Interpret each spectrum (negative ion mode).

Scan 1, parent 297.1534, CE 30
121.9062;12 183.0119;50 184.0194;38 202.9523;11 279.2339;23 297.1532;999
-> Ion formula probably C16H25O3S-. Likely class: Benzene and substituted derivatives. Estimated probability 0.67. Retention time: 101 s.
Chance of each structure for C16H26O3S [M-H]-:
  4-decylbenzenesulfonic acid, CCCCCCCCCCc1ccc(S(=O)(=O)O)cc1 (0.26)
  4-decan-2-ylbenzenesulfonic acid, CCCCCCCCC(C)c1ccc(S(=O)(=O)O)cc1 (0.06)
  4-decan-3-ylbenzenesulfonic acid, CCCCCCCC(CC)c1ccc(S(=O)(=O)O)cc1 (0.05)
  other (0.63)
Peaks:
  297.1532 precursor
  184.0194 C8H8O3S-•
  183.0119 C8H7O3S-

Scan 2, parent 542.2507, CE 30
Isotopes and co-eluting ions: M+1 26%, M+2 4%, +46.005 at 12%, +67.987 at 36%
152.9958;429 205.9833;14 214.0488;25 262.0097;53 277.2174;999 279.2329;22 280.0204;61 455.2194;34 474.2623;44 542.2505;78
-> Likely the lipid LPE 18:3 (C23H42NO7P, [M-H+HCOONa]-). This ion alone may not settle the call. Estimated probability 0.81. Retention time: 99 s.
Peaks:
  542.2505 precursor
  280.0204 C6H12NNaO8P-
  277.2174 C18H29O2-
  262.0097 C6H10NNaO7P-

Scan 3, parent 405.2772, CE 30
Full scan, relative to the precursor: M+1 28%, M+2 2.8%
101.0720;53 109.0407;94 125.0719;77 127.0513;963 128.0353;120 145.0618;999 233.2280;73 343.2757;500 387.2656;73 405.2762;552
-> Likely the lipid FA 18:3 amide of glutamine (C23H38N2O4, [M-H]-). Estimated probability 0.73. Retention time: 104 s.
Peaks:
  405.2762 precursor
  387.2656 C23H35N2O3-
  343.2757 C22H35N2O-
  233.2280 C17H29-
  145.0618 C5H9N2O3-
  128.0353 C5H6NO3-
  127.0513 C5H7N2O2-
  125.0719 C6H9N2O-
  109.0407 C5H5N2O-
  101.0720 C4H9N2O-

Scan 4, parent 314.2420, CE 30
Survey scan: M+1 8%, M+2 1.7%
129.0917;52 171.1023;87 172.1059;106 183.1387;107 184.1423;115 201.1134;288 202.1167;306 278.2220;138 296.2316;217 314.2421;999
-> The ion is C18H33O4-. The selected precursor is its M+1 isotope peak. Retention time: 106 s.

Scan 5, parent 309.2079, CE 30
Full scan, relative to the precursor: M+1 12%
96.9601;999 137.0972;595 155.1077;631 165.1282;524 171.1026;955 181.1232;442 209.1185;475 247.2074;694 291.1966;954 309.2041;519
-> The ion is C18H29O4-. Estimated probability 1.00. Retention time: 100 s.
Peaks:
  309.2041 precursor
  291.1966 C18H27O3-
  247.2074 C17H27O-
  209.1185 C12H17O3-
  181.1232 C11H17O2-
  171.1026 C9H15O3-
  165.1282 C11H17O-
  155.1077 C9H15O2-
  137.0972 C9H13O-

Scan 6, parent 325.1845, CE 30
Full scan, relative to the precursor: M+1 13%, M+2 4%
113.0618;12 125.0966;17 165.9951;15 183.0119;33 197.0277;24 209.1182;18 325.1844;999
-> [M-H]- of C18H30O3S; a weak lead is Dodecylbenzenesulfonic acid, CCCCCCCCCCCCc1ccc(S(=O)(=O)O)cc1 or something close to it. Estimated probability 0.61. Retention time: 106 s.
Chance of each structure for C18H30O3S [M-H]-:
  Dodecylbenzenesulfonic acid, CCCCCCCCCCCCc1ccc(S(=O)(=O)O)cc1 (0.61)
  2-dodecylbenzenesulfonic acid, CCCCCCCCCCCCc1ccccc1S(=O)(=O)O (0.06)
  other (0.33)
Peaks:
  325.1844 precursor
  209.1182 C12H17O3-
  197.0277 C9H9O3S-
  183.0119 C8H7O3S-
  125.0966 C8H13O-
  113.0618 C6H9O2-

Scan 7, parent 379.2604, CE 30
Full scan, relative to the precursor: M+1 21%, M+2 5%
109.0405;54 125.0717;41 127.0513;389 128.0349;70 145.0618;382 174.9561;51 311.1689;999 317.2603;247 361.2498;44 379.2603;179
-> Ion formula probably C21H35N2O4-. Estimated probability 0.66. Retention time: 102 s.
Peaks:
  379.2603 precursor
  361.2498 C21H33N2O3-
  317.2603 C20H33N2O-
  145.0618 C5H9N2O3-
  128.0349 C5H6NO3-
  127.0513 C5H7N2O2-
  125.0717 C6H9N2O-
  109.0405 C5H5N2O-

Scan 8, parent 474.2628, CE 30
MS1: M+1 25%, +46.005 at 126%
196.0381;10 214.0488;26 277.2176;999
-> Likely the lipid LPE 18:3 (C23H42NO7P, [M-H]-). Estimated probability 0.87. Retention time: 98 s.
Peaks:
  277.2176 C18H29O2-

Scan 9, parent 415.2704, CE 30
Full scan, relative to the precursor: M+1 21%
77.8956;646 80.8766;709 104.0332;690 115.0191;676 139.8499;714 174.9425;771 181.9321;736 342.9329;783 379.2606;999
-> Ion formula probably C22H39O7-. This scan alone may not settle the call. Much of the strong signal is not assigned to this ion. Retention time: 99 s.

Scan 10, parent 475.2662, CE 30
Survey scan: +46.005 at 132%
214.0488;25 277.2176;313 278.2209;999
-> The ion is C23H41NO7P-. The selected precursor is its M+1 isotope peak. Retention time: 98 s.

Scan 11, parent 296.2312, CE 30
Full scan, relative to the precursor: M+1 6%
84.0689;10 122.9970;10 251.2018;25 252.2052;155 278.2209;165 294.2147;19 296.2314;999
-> Ion formula probably C18H31O3-. The selected precursor is its M+1 isotope peak. Retention time: 102 s.

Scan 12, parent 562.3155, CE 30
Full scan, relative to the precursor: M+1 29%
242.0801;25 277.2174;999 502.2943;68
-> C27H49NO9P-; most likely C26H48NO7P as [M+HCOO]-. No structure assigned. Estimated probability 0.94. Retention time: 99 s.
Peaks:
  502.2943 C25H45NO7P-
  277.2174 C18H29O2-

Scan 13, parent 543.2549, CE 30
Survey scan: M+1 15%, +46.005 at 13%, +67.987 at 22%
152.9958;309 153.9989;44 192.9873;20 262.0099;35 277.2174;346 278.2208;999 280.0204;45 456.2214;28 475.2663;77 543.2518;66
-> Formula: undetermined. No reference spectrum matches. Retention time: 101 s.

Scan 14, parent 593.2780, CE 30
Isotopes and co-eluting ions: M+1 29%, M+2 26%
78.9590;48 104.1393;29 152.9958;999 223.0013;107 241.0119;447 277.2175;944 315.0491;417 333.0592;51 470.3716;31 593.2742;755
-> Tentatively the lipid LPI 18:3 (C27H47O12P, [M-H]-). Estimated probability 0.50. Retention time: 101 s.
Peaks:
  593.2742 precursor
  333.0592 C9H18O11P-
  315.0491 C9H16O10P-
  277.2175 C18H29O2-
  241.0119 C6H10O8P-
  223.0013 C6H8O7P-
  152.9958 C3H6O5P-
  78.9590 O3P-

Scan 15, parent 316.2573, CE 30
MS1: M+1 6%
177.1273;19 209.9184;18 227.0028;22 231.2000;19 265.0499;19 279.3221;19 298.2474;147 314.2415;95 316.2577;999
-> Ion formula probably C18H35O4-. The selected precursor is its M+1 isotope peak. Retention time: 99 s.

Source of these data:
Species: Helicoverpa armigera
Acquired on: Thermo Fusion Tribrid Orbitrap
Preparation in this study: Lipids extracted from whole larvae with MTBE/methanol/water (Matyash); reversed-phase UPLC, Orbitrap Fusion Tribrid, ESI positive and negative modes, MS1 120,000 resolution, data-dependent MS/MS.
Sample metadata: material: whole larvae; treatment: artificial diet with rCanPI-7 protease inhibitor; medium: artificial diet; method: negative mode; time: mid response (12-24 h)
Title: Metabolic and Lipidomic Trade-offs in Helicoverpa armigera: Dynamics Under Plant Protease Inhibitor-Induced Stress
